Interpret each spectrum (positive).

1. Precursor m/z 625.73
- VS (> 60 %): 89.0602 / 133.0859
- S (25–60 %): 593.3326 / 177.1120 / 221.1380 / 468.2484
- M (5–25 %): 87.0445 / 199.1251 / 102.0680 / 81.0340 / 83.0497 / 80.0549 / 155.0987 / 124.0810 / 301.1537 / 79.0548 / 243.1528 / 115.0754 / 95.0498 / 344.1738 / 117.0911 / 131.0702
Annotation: Low-mass fragments fit 131.0702 C6H11O3+, 117.0911 C6H13O2+, 115.0754 C6H11O2+, 95.0498 C6H7O+, 89.0602 C4H9O2+, 87.0445 C4H7O2+, 83.0497 C5H7O+, 81.0340 C5H5O+, 79.0548 C6H7+. Retention 261 s.

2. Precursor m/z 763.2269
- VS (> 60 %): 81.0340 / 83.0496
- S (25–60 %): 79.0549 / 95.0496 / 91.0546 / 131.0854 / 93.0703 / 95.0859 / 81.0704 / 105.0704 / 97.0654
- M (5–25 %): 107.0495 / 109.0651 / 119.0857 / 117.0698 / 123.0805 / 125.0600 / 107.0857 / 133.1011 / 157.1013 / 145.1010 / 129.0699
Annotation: Low-mass fragments fit 157.1013 C12H13+, 145.1010 C11H13+, 131.0854 C10H11+, 129.0699 C10H9+, 125.0600 C7H9O2+, 123.0805 C8H11O+, 119.0857 C9H11+, 117.0698 C9H9+, 109.0651 C7H9O+, 107.0857 C8H11+, 107.0495 C7H7O+, 105.0704 C8H9+, 97.0654 C6H9O+, 95.0859 C7H11+, 95.0496 C6H7O+, 93.0703 C7H9+, 91.0546 C7H7+, 83.0496 C5H7O+, 81.0704 C6H9+, 81.0340 C5H5O+, 79.0549 C6H7+. Retention 259 s.

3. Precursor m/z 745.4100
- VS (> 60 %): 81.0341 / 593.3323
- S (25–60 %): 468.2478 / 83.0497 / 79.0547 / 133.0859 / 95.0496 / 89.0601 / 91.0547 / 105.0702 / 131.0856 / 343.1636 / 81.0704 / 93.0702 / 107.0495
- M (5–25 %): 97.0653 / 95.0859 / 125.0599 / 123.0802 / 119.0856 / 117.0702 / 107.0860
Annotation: Low-mass fragments fit 131.0856 C10H11+, 125.0599 C7H9O2+, 119.0856 C9H11+, 117.0702 C9H9+, 107.0860 C8H11+, 107.0495 C7H7O+, 105.0702 C8H9+, 97.0653 C6H9O+, 95.0859 C7H11+, 95.0496 C6H7O+, 93.0702 C7H9+, 91.0547 C7H7+, 89.0601 C4H9O2+, 83.0497 C5H7O+, 81.0704 C6H9+, 81.0341 C5H5O+, 79.0547 C6H7+. Retention 264 s.

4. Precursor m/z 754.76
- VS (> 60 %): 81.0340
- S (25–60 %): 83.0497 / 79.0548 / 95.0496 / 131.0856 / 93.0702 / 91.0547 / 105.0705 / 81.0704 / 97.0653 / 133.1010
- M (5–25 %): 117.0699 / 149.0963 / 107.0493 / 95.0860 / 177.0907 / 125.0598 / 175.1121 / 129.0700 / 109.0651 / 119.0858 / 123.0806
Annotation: Low-mass fragments fit 149.0963 C10H13O+, 131.0856 C10H11+, 129.0700 C10H9+, 125.0598 C7H9O2+, 123.0806 C8H11O+, 119.0858 C9H11+, 117.0699 C9H9+, 109.0651 C7H9O+, 107.0493 C7H7O+, 105.0705 C8H9+, 97.0653 C6H9O+, 95.0860 C7H11+, 95.0496 C6H7O+, 93.0702 C7H9+, 91.0547 C7H7+, 83.0497 C5H7O+, 81.0704 C6H9+, 81.0340 C5H5O+, 79.0548 C6H7+. Retention 259 s.

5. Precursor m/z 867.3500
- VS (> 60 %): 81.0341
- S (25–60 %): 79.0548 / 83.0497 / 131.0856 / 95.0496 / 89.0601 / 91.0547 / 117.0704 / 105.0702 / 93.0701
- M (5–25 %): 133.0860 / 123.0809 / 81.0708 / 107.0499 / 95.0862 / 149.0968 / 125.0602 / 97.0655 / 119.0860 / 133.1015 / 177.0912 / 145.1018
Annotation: Low-mass fragments fit 149.0968 C10H13O+, 145.1018 C11H13+, 131.0856 C10H11+, 125.0602 C7H9O2+, 123.0809 C8H11O+, 119.0860 C9H11+, 117.0704 C9H9+, 107.0499 C7H7O+, 105.0702 C8H9+, 97.0655 C6H9O+, 95.0862 C7H11+, 95.0496 C6H7O+, 93.0701 C7H9+, 91.0547 C7H7+, 89.0601 C4H9O2+, 83.0497 C5H7O+, 81.0341 C5H5O+, 79.0548 C6H7+. Retention 258 s.

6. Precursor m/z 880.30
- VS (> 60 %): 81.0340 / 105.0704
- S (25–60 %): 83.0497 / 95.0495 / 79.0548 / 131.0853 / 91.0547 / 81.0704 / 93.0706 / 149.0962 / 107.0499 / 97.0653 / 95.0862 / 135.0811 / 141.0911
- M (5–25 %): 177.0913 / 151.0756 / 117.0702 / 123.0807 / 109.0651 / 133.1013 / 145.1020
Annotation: Low-mass fragments fit 149.0962 C10H13O+, 141.0911 C8H13O2+, 135.0811 C9H11O+, 131.0853 C10H11+, 123.0807 C8H11O+, 117.0702 C9H9+, 109.0651 C7H9O+, 107.0499 C7H7O+, 105.0704 C8H9+, 97.0653 C6H9O+, 95.0862 C7H11+, 95.0495 C6H7O+, 93.0706 C7H9+, 91.0547 C7H7+, 83.0497 C5H7O+, 81.0704 C6H9+, 81.0340 C5H5O+, 79.0548 C6H7+. Retention 263 s.

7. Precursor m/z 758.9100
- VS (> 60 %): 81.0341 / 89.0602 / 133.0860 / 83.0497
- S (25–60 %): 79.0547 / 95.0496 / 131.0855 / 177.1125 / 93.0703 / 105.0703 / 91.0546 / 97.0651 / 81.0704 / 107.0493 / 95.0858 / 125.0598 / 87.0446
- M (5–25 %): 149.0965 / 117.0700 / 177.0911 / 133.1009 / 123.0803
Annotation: Low-mass fragments fit 149.0965 C10H13O+, 131.0855 C10H11+, 125.0598 C7H9O2+, 123.0803 C8H11O+, 117.0700 C9H9+, 107.0493 C7H7O+, 105.0703 C8H9+, 97.0651 C6H9O+, 95.0858 C7H11+, 95.0496 C6H7O+, 93.0703 C7H9+, 91.0546 C7H7+, 89.0602 C4H9O2+, 87.0446 C4H7O2+, 83.0497 C5H7O+, 81.0704 C6H9+, 81.0341 C5H5O+, 79.0547 C6H7+. Retention 256 s.

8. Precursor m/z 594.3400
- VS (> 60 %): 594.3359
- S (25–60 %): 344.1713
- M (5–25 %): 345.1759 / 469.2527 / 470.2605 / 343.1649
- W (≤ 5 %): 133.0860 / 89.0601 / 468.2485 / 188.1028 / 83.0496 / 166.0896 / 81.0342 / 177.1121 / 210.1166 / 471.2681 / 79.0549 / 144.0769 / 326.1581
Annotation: Low-mass fragments fit 89.0601 C4H9O2+, 83.0496 C5H7O+, 81.0342 C5H5O+. Retention 256 s.

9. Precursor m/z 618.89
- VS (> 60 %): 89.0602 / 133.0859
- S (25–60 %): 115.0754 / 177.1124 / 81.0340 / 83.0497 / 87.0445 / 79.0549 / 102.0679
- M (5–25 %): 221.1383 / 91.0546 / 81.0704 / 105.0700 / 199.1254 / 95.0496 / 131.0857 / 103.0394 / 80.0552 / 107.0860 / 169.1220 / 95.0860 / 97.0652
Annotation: Low-mass fragments fit 131.0857 C10H11+, 115.0754 C6H11O2+, 107.0860 C8H11+, 105.0700 C8H9+, 103.0394 C4H7O3+, 97.0652 C6H9O+, 95.0860 C7H11+, 95.0496 C6H7O+, 91.0546 C7H7+, 89.0602 C4H9O2+, 87.0445 C4H7O2+, 83.0497 C5H7O+, 81.0704 C6H9+, 81.0340 C5H5O+, 79.0549 C6H7+. Retention 261 s.

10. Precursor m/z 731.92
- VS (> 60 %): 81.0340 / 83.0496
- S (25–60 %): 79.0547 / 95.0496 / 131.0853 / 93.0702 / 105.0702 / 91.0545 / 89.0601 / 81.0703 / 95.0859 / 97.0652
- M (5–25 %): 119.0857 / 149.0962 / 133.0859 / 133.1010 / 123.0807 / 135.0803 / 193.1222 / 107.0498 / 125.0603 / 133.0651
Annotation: Low-mass fragments fit 149.0962 C10H13O+, 135.0803 C9H11O+, 131.0853 C10H11+, 125.0603 C7H9O2+, 123.0807 C8H11O+, 119.0857 C9H11+, 107.0498 C7H7O+, 105.0702 C8H9+, 97.0652 C6H9O+, 95.0859 C7H11+, 95.0496 C6H7O+, 93.0702 C7H9+, 91.0545 C7H7+, 89.0601 C4H9O2+, 83.0496 C5H7O+, 81.0703 C6H9+, 81.0340 C5H5O+, 79.0547 C6H7+. Retention 263 s.

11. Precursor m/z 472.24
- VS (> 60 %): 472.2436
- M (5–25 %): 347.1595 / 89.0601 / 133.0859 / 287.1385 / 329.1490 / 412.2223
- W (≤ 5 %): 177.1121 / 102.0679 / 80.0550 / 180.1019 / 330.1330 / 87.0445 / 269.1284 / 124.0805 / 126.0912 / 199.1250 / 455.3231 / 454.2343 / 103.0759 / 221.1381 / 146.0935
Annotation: Low-mass fragments fit 126.0912 C7H12NO+, 89.0601 C4H9O2+, 87.0445 C4H7O2+. Retention 264 s.

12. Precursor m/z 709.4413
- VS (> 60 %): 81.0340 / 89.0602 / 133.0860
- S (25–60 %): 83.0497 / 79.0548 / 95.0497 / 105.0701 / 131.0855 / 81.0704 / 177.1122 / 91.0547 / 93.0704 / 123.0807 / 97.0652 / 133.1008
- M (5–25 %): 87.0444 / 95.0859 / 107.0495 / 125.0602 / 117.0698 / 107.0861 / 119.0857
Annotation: Low-mass fragments fit 131.0855 C10H11+, 125.0602 C7H9O2+, 123.0807 C8H11O+, 119.0857 C9H11+, 117.0698 C9H9+, 107.0861 C8H11+, 107.0495 C7H7O+, 105.0701 C8H9+, 97.0652 C6H9O+, 95.0859 C7H11+, 95.0497 C6H7O+, 93.0704 C7H9+, 91.0547 C7H7+, 89.0602 C4H9O2+, 87.0444 C4H7O2+, 83.0497 C5H7O+, 81.0704 C6H9+, 81.0340 C5H5O+, 79.0548 C6H7+. Retention 255 s.

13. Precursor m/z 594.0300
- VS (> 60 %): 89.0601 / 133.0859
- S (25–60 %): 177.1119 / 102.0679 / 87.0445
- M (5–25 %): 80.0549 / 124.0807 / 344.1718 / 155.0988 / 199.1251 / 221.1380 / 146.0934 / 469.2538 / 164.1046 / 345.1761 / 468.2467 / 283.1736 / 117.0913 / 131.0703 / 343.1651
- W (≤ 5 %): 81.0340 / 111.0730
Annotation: Low-mass fragments fit 131.0703 C6H11O3+, 117.0913 C6H13O2+, 89.0601 C4H9O2+, 87.0445 C4H7O2+. Retention 261 s.

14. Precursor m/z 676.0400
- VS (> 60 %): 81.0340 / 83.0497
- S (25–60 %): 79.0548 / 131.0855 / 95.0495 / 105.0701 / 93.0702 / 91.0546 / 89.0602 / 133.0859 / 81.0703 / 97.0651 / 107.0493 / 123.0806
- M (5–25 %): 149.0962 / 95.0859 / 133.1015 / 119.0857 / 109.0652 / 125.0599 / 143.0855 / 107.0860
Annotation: Low-mass fragments fit 149.0962 C10H13O+, 143.0855 C11H11+, 131.0855 C10H11+, 125.0599 C7H9O2+, 123.0806 C8H11O+, 119.0857 C9H11+, 109.0652 C7H9O+, 107.0860 C8H11+, 107.0493 C7H7O+, 105.0701 C8H9+, 97.0651 C6H9O+, 95.0859 C7H11+, 95.0495 C6H7O+, 93.0702 C7H9+, 91.0546 C7H7+, 89.0602 C4H9O2+, 83.0497 C5H7O+, 81.0703 C6H9+, 81.0340 C5H5O+, 79.0548 C6H7+. Retention 264 s.

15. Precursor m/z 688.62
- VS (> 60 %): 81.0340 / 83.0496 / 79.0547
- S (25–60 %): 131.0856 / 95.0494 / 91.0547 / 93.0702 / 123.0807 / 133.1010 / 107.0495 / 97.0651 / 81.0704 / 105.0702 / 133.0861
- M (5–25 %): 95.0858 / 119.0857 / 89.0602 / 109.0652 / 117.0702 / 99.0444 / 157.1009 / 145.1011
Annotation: Low-mass fragments fit 157.1009 C12H13+, 145.1011 C11H13+, 131.0856 C10H11+, 123.0807 C8H11O+, 119.0857 C9H11+, 117.0702 C9H9+, 109.0652 C7H9O+, 107.0495 C7H7O+, 105.0702 C8H9+, 99.0444 C5H7O2+, 97.0651 C6H9O+, 95.0858 C7H11+, 95.0494 C6H7O+, 93.0702 C7H9+, 91.0547 C7H7+, 89.0602 C4H9O2+, 83.0496 C5H7O+, 81.0704 C6H9+, 81.0340 C5H5O+, 79.0547 C6H7+. Retention 258 s.

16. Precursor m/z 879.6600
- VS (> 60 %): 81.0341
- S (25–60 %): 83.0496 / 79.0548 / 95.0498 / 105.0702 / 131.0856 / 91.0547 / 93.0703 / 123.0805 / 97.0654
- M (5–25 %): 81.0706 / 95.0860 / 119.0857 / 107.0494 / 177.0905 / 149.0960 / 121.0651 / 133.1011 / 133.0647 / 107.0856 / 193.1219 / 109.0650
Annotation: Low-mass fragments fit 149.0960 C10H13O+, 131.0856 C10H11+, 123.0805 C8H11O+, 121.0651 C8H9O+, 119.0857 C9H11+, 109.0650 C7H9O+, 107.0856 C8H11+, 107.0494 C7H7O+, 105.0702 C8H9+, 97.0654 C6H9O+, 95.0860 C7H11+, 95.0498 C6H7O+, 93.0703 C7H9+, 91.0547 C7H7+, 83.0496 C5H7O+, 81.0706 C6H9+, 81.0341 C5H5O+, 79.0548 C6H7+. Retention 256 s.

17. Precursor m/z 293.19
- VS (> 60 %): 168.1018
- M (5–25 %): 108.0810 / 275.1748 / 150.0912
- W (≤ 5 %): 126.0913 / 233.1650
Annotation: No annotation. Retention 262 s.

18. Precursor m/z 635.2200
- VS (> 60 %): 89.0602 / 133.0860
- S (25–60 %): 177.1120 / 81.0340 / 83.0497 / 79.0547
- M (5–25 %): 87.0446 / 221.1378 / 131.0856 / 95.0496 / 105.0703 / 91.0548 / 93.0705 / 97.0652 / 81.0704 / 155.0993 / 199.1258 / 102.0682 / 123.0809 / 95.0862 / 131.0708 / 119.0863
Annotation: Low-mass fragments fit 131.0856 C10H11+, 131.0708 C6H11O3+, 123.0809 C8H11O+, 119.0863 C9H11+, 105.0703 C8H9+, 97.0652 C6H9O+, 95.0862 C7H11+, 95.0496 C6H7O+, 93.0705 C7H9+, 91.0548 C7H7+, 89.0602 C4H9O2+, 87.0446 C4H7O2+, 83.0497 C5H7O+, 81.0704 C6H9+, 81.0340 C5H5O+, 79.0547 C6H7+. Retention 258 s.

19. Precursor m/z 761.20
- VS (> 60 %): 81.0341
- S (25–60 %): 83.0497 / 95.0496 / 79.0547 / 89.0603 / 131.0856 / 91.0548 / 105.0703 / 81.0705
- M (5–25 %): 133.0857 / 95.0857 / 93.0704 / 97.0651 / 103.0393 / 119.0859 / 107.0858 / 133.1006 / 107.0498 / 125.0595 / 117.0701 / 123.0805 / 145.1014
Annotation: Low-mass fragments fit 145.1014 C11H13+, 131.0856 C10H11+, 125.0595 C7H9O2+, 123.0805 C8H11O+, 119.0859 C9H11+, 117.0701 C9H9+, 107.0858 C8H11+, 107.0498 C7H7O+, 105.0703 C8H9+, 103.0393 C4H7O3+, 97.0651 C6H9O+, 95.0857 C7H11+, 95.0496 C6H7O+, 93.0704 C7H9+, 91.0548 C7H7+, 89.0603 C4H9O2+, 83.0497 C5H7O+, 81.0705 C6H9+, 81.0341 C5H5O+, 79.0547 C6H7+. Retention 256 s.

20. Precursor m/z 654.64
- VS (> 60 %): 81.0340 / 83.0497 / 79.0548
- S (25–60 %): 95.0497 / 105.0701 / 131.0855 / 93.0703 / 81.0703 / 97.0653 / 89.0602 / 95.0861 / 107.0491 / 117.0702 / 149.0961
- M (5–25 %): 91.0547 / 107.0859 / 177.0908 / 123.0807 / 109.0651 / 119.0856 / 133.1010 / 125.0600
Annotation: Low-mass fragments fit 149.0961 C10H13O+, 131.0855 C10H11+, 125.0600 C7H9O2+, 123.0807 C8H11O+, 119.0856 C9H11+, 117.0702 C9H9+, 109.0651 C7H9O+, 107.0859 C8H11+, 107.0491 C7H7O+, 105.0701 C8H9+, 97.0653 C6H9O+, 95.0861 C7H11+, 95.0497 C6H7O+, 93.0703 C7H9+, 91.0547 C7H7+, 89.0602 C4H9O2+, 83.0497 C5H7O+, 81.0703 C6H9+, 81.0340 C5H5O+, 79.0548 C6H7+. Retention 256 s.

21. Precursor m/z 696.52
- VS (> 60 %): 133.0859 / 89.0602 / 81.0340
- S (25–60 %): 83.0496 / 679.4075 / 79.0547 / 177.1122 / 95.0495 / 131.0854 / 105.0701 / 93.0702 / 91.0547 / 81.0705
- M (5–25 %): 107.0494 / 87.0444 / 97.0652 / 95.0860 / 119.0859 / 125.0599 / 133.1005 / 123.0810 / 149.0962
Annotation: Low-mass fragments fit 149.0962 C10H13O+, 131.0854 C10H11+, 125.0599 C7H9O2+, 123.0810 C8H11O+, 119.0859 C9H11+, 107.0494 C7H7O+, 105.0701 C8H9+, 97.0652 C6H9O+, 95.0860 C7H11+, 95.0495 C6H7O+, 93.0702 C7H9+, 91.0547 C7H7+, 89.0602 C4H9O2+, 87.0444 C4H7O2+, 83.0496 C5H7O+, 81.0705 C6H9+, 81.0340 C5H5O+, 79.0547 C6H7+. Retention 260 s.

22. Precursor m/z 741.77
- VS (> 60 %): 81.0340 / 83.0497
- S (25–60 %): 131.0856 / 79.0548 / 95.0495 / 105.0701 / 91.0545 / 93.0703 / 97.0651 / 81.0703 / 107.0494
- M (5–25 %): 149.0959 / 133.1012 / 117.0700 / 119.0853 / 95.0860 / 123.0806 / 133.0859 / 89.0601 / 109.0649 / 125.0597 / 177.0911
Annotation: Low-mass fragments fit 149.0959 C10H13O+, 131.0856 C10H11+, 125.0597 C7H9O2+, 123.0806 C8H11O+, 119.0853 C9H11+, 117.0700 C9H9+, 109.0649 C7H9O+, 107.0494 C7H7O+, 105.0701 C8H9+, 97.0651 C6H9O+, 95.0860 C7H11+, 95.0495 C6H7O+, 93.0703 C7H9+, 91.0545 C7H7+, 89.0601 C4H9O2+, 83.0497 C5H7O+, 81.0703 C6H9+, 81.0340 C5H5O+, 79.0548 C6H7+. Retention 257 s.

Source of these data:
Organism: Homo sapiens
Instrument: Q Exactive
This injection: material: feces; method: Q Exactive
Data set: AMG SeedGrant
Tags: fecal, American gut, uk gut
